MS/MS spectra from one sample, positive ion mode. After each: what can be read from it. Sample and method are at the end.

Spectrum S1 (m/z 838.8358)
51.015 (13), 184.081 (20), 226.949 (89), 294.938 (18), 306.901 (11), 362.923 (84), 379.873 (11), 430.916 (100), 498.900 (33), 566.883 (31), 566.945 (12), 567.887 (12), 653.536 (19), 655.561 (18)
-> Likely salt cluster ion: C9H8O17F12P2Na7+. A better scan would help confirm this. Estimated probability 0.70. Observed at 13.2 min.

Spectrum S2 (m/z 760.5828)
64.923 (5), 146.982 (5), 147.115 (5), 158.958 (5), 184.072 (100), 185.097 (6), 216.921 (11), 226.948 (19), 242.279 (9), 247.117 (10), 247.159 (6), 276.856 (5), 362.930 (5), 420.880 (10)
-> Probably PC 34:1, C42H82NO8P, as [M+H]+. Estimated probability 0.74. Observed at 13.2 min.
Peak formulas, by exact mass: 184.072 = C5H15NO4P+

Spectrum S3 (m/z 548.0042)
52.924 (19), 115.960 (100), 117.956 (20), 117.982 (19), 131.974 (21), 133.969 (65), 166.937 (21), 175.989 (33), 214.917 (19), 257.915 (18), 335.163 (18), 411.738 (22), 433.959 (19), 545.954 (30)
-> Reads as inorganic or metal-containing ion. Estimated probability 0.65. Observed at 13.7 min.

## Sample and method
Sample origin: Mus musculus
Acquired on: maXis
Genotype: germ free
Extract: ethanol-water (9:1)
Method: extraction ethanol-water (9:1); C18 positive ESI
Health: healthy
Sex: female
Title: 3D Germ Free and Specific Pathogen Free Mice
